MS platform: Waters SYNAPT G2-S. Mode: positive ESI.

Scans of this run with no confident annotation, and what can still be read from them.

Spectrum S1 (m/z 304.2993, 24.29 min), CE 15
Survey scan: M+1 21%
0-10%: 291.3465 / 290.1810 / 288.1914 / 287.2810 / 267.3187 / 262.1866 / 258.8641 / 252.9671 / 250.9660 / 246.1472 / 243.0339 / 235.2574 / 231.1324 / 228.1030 / 225.0100 / 160.1026 / 140.0126 / 124.8556 / 108.0000 / 102.9786
10-50%: 262.1776 / 213.2402
50-100%: 304.2986 [precursor] / 212.2368 [C14H30N+ (loss of C7H8)]
Interpretation: Tentatively Benzododecinium, CCCCCCCCCCCC[N+](C)(C)Cc1ccccc1 or a related isomer (C21H38N, [M]+).
Chance of each structure for C21H38N [M]+: 0.57 Benzododecinium, CCCCCCCCCCCC[N+](C)(C)Cc1ccccc1; 0.43 none of these

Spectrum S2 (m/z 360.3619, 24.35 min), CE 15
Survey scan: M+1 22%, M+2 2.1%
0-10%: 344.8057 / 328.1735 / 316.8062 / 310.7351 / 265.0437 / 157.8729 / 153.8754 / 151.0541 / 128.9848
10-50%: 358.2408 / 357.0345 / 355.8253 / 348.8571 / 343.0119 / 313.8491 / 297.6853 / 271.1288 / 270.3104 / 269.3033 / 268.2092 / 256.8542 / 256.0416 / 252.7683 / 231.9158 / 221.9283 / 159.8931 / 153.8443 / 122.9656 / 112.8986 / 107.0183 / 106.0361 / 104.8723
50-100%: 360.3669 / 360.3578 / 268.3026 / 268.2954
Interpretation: Ion formula probably C25H46N+. Much of the strong signal is not assigned to this ion.

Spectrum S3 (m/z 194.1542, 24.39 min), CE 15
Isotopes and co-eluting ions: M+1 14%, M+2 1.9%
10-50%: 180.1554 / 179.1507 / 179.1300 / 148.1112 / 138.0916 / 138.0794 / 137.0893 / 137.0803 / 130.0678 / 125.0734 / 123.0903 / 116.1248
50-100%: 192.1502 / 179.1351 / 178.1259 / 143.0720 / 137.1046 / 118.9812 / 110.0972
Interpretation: Ion formula probably C12H20NO+. This scan alone may not settle the call. Much of the strong signal is not assigned to this ion.

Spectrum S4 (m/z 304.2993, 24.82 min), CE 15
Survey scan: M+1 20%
0-10%: 300.1789 / 294.7375 / 290.1749 / 288.1738 / 288.1598 / 274.1446 / 262.1839 / 251.7755 / 250.9701 / 249.2652 / 240.3025 / 233.1437 / 213.2439 / 213.2389 / 213.2301 / 208.8931 / 197.0824 / 177.1241 / 165.0740 / 148.0740 / 132.9475
50-100%: 304.3000 [precursor] / 212.2371 [C14H30N+ (loss of C7H8)]
Interpretation: Tentatively Benzododecinium, CCCCCCCCCCCC[N+](C)(C)Cc1ccccc1 or a related isomer (C21H38N, [M]+).
Chance of each structure for C21H38N [M]+: 0.57 Benzododecinium, CCCCCCCCCCCC[N+](C)(C)Cc1ccccc1; 0.43 none of these

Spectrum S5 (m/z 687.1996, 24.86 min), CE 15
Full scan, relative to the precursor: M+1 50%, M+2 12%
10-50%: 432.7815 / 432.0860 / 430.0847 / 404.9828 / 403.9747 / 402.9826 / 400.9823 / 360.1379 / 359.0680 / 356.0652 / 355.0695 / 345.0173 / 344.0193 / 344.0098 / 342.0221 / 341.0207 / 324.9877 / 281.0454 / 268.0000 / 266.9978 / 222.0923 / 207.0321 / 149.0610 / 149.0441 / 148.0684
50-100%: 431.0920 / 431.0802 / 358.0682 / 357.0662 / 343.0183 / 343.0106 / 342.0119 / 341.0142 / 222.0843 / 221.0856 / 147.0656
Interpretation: Reads as siloxane background ion. This scan alone may not settle the call.

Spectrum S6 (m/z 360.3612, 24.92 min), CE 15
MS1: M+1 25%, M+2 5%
0-10%: 355.1602 / 330.8419 / 328.9778 / 328.9593 / 326.9803 / 324.3607 / 322.1825 / 300.9200 / 272.1879 / 270.9544 / 269.2986 / 268.8583 / 268.8103 / 235.1832 / 235.0913 / 190.0888 / 165.0673 / 160.9911 / 157.0651 / 149.0197 / 133.0856 / 124.8895
10-50%: 269.3055
50-100%: 360.3627 [precursor] / 268.2997 [C18H38N+ (loss of C7H8)]
Interpretation: Tentatively Cetalkonium, CCCCCCCCCCCCCCCC[N+](C)(C)Cc1ccccc1 or a related isomer (C25H46N, [M]+).
Chance of each structure for C25H46N [M]+: 0.56 Cetalkonium, CCCCCCCCCCCCCCCC[N+](C)(C)Cc1ccccc1; 0.03 benzyl-diethyl-tetradecylazanium, CCCCCCCCCCCCCC[N+](CC)(CC)Cc1ccccc1; 0.41 none of these
